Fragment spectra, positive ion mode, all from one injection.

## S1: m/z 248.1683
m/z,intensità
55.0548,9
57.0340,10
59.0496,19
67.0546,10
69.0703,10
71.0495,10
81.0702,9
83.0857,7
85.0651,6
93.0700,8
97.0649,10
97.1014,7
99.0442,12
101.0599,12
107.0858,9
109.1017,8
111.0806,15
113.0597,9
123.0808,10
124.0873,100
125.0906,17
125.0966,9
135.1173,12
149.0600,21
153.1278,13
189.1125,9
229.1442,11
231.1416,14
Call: The ion is C12H26NO2S+. This scan alone may not settle the call. Elutes at 3.7 min.

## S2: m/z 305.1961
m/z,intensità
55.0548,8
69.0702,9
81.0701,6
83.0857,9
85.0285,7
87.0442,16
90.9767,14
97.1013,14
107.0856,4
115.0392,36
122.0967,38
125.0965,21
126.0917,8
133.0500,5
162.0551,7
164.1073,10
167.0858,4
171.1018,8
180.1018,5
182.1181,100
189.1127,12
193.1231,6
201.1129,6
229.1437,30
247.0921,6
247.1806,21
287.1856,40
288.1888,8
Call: Likely formula C15H28O6 ([M+H]+, ion C15H29O6+). Elutes at 3.6 min.

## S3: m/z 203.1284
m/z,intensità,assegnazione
55.0548,18,C4H7+
60.0449,9,
67.0546,7,C5H7+
69.0338,7,C4H5O+
69.0703,5,C5H9+
79.0545,10,C6H7+
81.0700,7,C6H9+
83.0857,22,C6H11+
93.0700,6,C7H9+
97.1013,78,C7H13+
98.1046,7,
107.0857,33,C8H11+ loss of C2H8O4
109.0650,4,C7H9O+ loss of C3H10O3
111.0806,3,
125.0964,100,C8H13O+ loss of C2H6O3
126.0998,11,
135.0808,19,C9H11O+ loss of CH8O3
144.0811,3,
153.0912,16,C9H13O2+ loss of CH6O2
157.1223,7,C9H17O2+ loss of CH2O2
168.0809,5,
171.1017,5,C9H15O3+ loss of CH4O
185.1176,5,C10H17O3+ loss of H2O
186.0502,3,
186.0918,40,
187.0950,4,
189.1126,3,
203.1284,30,C10H19O4+ (precursor)
Call: Tentatively COC(=O)CCCCCCCC(=O)O (C10H18O4, [M+H]+). (p = 0.64). Elutes at 3.7 min.
Possible structures for C10H18O4 [M+H]+ (probability): COC(=O)CCCCCCCC(=O)O 0.64; Sebacic acid, O=C(O)CCCCCCCCC(=O)O 0.09; other 0.27

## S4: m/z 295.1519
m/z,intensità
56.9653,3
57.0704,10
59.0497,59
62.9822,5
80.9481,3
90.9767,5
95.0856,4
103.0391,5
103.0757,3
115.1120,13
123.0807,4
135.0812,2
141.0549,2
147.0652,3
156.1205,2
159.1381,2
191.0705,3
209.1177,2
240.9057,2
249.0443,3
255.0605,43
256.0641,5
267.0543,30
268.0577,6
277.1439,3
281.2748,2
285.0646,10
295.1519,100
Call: The ion is C14H24NaO5+. This ion alone may not settle the call. Elutes at 3.6 min.

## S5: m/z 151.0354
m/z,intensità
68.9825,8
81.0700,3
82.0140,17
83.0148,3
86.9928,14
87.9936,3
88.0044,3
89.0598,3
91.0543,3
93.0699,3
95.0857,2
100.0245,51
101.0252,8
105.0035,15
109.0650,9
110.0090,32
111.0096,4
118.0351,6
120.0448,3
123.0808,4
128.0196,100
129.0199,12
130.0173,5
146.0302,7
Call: Probably not a sample metabolite as such: magnesium adduct ion, MgC5H7N2O2+. (p = 0.79). Elutes at 3.7 min.

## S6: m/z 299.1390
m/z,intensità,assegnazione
81.0701,9,C6H9+
89.0598,8,
95.0856,11,C7H11+
107.0857,13,C8H11+
115.0392,11,C5H7O3+
119.0859,9,C9H11+
121.0651,14,C8H9O+
125.0600,10,C7H9O2+
128.0710,21,C6H10NO2+
133.1015,8,C10H13+
145.1016,10,C11H13+
163.1119,8,C11H15O+
165.0549,9,C9H9O3+
167.0706,7,C9H11O3+
179.0704,14,C10H11O3+
181.0863,35,C10H13O3+
189.0914,7,C12H13O2+
203.1074,11,C13H15O2+ loss of C4H4N2O
207.1017,20,C12H15O3+ loss of C5H4N2
221.1174,39,C13H17O3+ loss of C4H2N2
225.0757,10,
237.1488,9,
245.1534,7,
249.1120,13,
253.1952,11,
263.1644,8,
271.1445,14,C16H19N2O2+ loss of CO
299.1391,100,C17H19N2O3+ (precursor)
Call: Likely formula C17H18N2O3 ([M+H]+, ion C17H19N2O3+). This scan alone may not settle the call. (p = 0.73). Elutes at 3.7 min.

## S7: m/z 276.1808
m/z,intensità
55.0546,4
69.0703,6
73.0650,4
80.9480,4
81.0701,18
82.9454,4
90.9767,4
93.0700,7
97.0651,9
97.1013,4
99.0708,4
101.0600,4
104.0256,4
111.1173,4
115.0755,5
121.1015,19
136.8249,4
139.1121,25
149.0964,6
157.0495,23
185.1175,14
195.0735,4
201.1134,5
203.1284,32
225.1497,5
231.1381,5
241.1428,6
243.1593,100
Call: Ion formula probably C13H26NO5+. Elutes at 3.7 min.

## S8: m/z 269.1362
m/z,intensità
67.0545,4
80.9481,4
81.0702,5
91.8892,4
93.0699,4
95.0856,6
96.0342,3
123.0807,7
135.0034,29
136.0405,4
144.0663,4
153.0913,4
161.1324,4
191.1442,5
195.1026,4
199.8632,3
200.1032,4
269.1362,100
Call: The ion is C12H22NaO5+. This ion alone may not settle the call. Elutes at 3.6 min.

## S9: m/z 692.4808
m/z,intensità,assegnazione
59.0496,34,C3H7O+
73.0287,3,
73.0651,4,
85.0649,2,
87.0442,11,C4H7O2+
89.0598,100,C4H9O2+
90.0632,5,
91.8893,2,
101.0599,9,C5H9O2+
103.0755,23,C5H11O2+
117.0548,7,C5H9O3+
131.0707,4,
131.1064,2,
133.0863,47,C6H13O3+
134.0897,3,
147.1019,16,C7H15O3+
177.1125,5,C8H17O4+
191.1282,5,C9H19O4+
205.1443,3,
Call: Ion formula probably C32H70NO14+. (p = 0.67). Elutes at 3.6 min.
Possible structures for C32H66O14 [M+NH4]+ (probability): CC(CO)OCC(C)OCC(C)OCC(C)OCC(C)OCC(C)OCCOCCOCCOCCOCCOCCOCCO (in silico) 0.10; other 0.90

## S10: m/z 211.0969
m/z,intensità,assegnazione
105.0701,4,C8H9+
135.0808,3,
151.0756,95,C9H11O2+ loss of C2H4O2
152.0789,10,
165.0913,100,C10H13O2+ loss of CH2O2
166.0946,11,
193.0866,87,C11H13O3+ loss of H2O
194.0899,12,
211.0970,5,C11H15O4+ (precursor)
Call: Tentatively 3-(3,5-dimethoxyphenyl)propanoic acid, COc1cc(CCC(=O)O)cc(OC)c1 or a related isomer (C11H14O4, [M+H]+). Class: Phenylpropanoic acids. (p = 0.51). Elutes at 3.6 min.
Possible structures for C11H14O4 [M+H]+ (probability): 3-(3,5-dimethoxyphenyl)propanoic acid, COc1cc(CCC(=O)O)cc(OC)c1 0.38; other 0.62

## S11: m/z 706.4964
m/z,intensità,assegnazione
57.0340,4,
59.0496,68,C3H7O+
60.0529,2,
73.0287,4,
73.0651,3,
85.0650,3,
87.0441,11,C4H7O2+
89.0598,100,C4H9O2+
90.0632,3,
101.0598,15,C5H9O2+
103.0755,37,C5H11O2+
115.0757,2,
117.0549,6,C5H9O3+
117.0913,3,
129.0913,3,
131.0706,5,C6H11O3+
133.0863,26,C6H13O3+
134.0896,3,
145.0862,2,
147.1019,23,C7H15O3+
161.1174,3,
177.1125,3,
191.1279,6,C9H19O4+
205.1436,3,
Call: Ion formula probably C33H72NO14+. (p = 0.53). Elutes at 3.7 min.
Possible structures for C33H68O14 [M+NH4]+ (probability): CCCCCCOCCOCCOCCOCCOCCOCCOCCOCCOCCOCCOCCOCCOCCOC (in silico) 0.12; other 0.88

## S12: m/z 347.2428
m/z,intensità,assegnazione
67.0547,10,C5H7+
81.0701,20,C6H9+
83.0857,6,C6H11+
93.0701,11,C7H9+
95.0856,20,C7H11+
97.0649,8,C6H9O+
107.0858,9,C8H11+
109.1015,11,C8H13+
119.0858,7,C9H11+
121.1015,17,C9H13+
131.0860,6,C10H11+
133.1015,11,C10H13+
135.1171,7,C10H15+
145.1015,8,C11H13+
147.1172,9,C11H15+
149.0965,7,C10H13O+
153.0911,11,C9H13O2+
163.1117,6,C11H15O+
167.1070,10,C10H15O2+
173.1329,6,C13H17+
239.1796,7,
257.1902,8,C18H25O+ loss of H10O5
265.2163,6,C17H29O2+ loss of CH6O4
275.2007,54,C18H27O2+ loss of H8O4
276.2043,10,
293.2113,100,C18H29O3+ loss of 3 H2O
294.2148,18,
311.2219,8,C18H31O4+ loss of 2 H2O
Call: Likely formula C18H34O6 ([M+H]+, ion C18H35O6+). Class: Fatty Acyls. (p = 0.98). Elutes at 3.8 min.
Possible structures for C18H34O6 [M+H]+ (probability): Phloionic acid, O=C(O)CCCCCCCC(O)C(O)CCCCCCCC(=O)O 0.30; other 0.70

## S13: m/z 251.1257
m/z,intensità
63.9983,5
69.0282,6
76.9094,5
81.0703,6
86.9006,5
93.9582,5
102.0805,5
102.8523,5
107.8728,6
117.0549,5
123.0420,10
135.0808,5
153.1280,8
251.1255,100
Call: Ion formula probably C12H20NaO4+. This scan alone may not settle the call. Elutes at 3.6 min.

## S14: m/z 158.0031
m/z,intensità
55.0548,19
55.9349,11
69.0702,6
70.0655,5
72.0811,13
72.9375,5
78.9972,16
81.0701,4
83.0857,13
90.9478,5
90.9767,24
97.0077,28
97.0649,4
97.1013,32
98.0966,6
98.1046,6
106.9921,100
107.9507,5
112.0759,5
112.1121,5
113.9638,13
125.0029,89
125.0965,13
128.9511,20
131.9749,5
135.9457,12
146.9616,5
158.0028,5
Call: Formula: undetermined. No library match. Elutes at 3.7 min.

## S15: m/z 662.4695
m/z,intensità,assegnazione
59.0496,100,C3H7O+
73.0651,3,
87.0442,8,C4H7O2+
89.0598,81,C4H9O2+
90.0631,3,
91.8889,2,
101.0599,21,C5H9O2+
102.0630,3,
103.0755,52,C5H11O2+
104.0788,3,
115.0756,6,C6H11O2+
117.0550,3,
117.0912,7,C6H13O2+
131.0707,5,C6H11O3+
133.0863,19,C6H13O3+
143.1071,3,
145.0864,3,
147.1019,31,C7H15O3+
148.1053,3,
161.1176,8,C8H17O3+
171.2087,2,
191.1285,4,C9H19O4+
205.1441,8,C10H21O4+
273.1232,3,
299.1030,2,
305.1496,3,
322.2190,2,
629.6708,2,
Call: Ion formula probably C31H68NO13+. Class: Organooxygen compounds. (p = 0.81). Elutes at 3.7 min.
Possible structures for C31H64O13 [M+NH4]+ (probability): CCCCCCOCCOCCOCCOCCOCCOCCOCCOCCOCCOCCOCCOCCOC 0.49; other 0.51

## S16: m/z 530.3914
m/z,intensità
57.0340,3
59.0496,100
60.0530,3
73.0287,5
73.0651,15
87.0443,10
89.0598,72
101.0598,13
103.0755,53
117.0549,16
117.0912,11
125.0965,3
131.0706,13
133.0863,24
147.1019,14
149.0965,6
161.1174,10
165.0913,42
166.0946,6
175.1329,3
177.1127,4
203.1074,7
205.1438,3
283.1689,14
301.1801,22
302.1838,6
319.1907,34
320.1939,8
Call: Fragments with one fitting formula: 165.0913 C10H13O2+, 161.1174 C8H17O3+, 149.0965 C10H13O+, 147.1019 C7H15O3+, 133.0863 C6H13O3+, 131.0706 C6H11O3+, 117.0912 C6H13O2+, 117.0549 C5H9O3+, 103.0755 C5H11O2+, 101.0598 C5H9O2+, 89.0598 C4H9O2+, 87.0443 C4H7O2+, 73.0651 C4H9O+, 73.0287 C3H5O2+, 59.0496 C3H7O+. Formula: undetermined. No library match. Elutes at 3.7 min.

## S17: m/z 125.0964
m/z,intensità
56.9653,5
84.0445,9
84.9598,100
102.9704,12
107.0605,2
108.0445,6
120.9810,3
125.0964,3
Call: Ion formula probably C8H13O+. This scan alone may not settle the call. Much of the strong signal is not assigned to this ion. Elutes at 3.7 min.

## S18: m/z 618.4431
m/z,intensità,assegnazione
57.0340,7,C3H5O+
59.0496,100,C3H7O+
60.0530,4,
73.0651,6,C4H9O+
87.0442,9,C4H7O2+
89.0598,68,C4H9O2+
90.0631,4,
91.8876,5,
91.8902,3,
101.0598,17,C5H9O2+
103.0755,54,C5H11O2+
104.0791,2,
115.0755,3,
117.0549,7,C5H9O3+
117.0912,7,C6H13O2+
131.0707,7,C6H11O3+
133.0864,17,C6H13O3+
145.0860,3,
147.1019,33,C7H15O3+
161.1174,10,C8H17O3+
191.1281,4,C9H19O4+
205.1440,7,C10H21O4+
219.1591,3,
222.1772,2,
242.2728,2,
289.1837,2,
299.1384,2,
536.6876,2,
Call: Likely formula C29H60O12 ([M+NH4]+, ion C29H64NO12+). Class: Organooxygen compounds. (p = 0.85). Elutes at 3.7 min.
Possible structures for C29H60O12 [M+NH4]+ (probability): CCCCCCOCCOCCOCCOCCOCCOCCOCCOCCOCCOCCOCCOC 0.44; other 0.56

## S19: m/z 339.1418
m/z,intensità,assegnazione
55.0548,20,C4H7+
57.0704,16,C4H9+
58.0733,4,
59.0497,22,C3H7O+
60.9644,4,
61.0699,4,
69.0704,5,C5H9+
73.0651,6,C4H9O+
89.0598,100,C4H9O2+
91.8880,10,
91.8905,5,
93.0700,5,C7H9+
101.0962,22,C6H13O+
103.0755,7,C5H11O2+
123.0418,7,C5H8NaO2+
130.0720,6,
130.0875,5,
131.1068,9,C7H15O2+
135.0032,7,
137.0579,9,C6H10NaO2+
145.1226,42,C8H17O2+
169.0759,5,
203.1647,15,C11H23O3+
209.0790,9,C9H14NaO4+
323.2439,11,
Call: Ion formula probably C15H24NaO7+. This ion alone may not settle the call. (p = 0.73). Elutes at 3.7 min.

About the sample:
Organism or sample type: Homo sapiens
Instrument: Q Exactive
Study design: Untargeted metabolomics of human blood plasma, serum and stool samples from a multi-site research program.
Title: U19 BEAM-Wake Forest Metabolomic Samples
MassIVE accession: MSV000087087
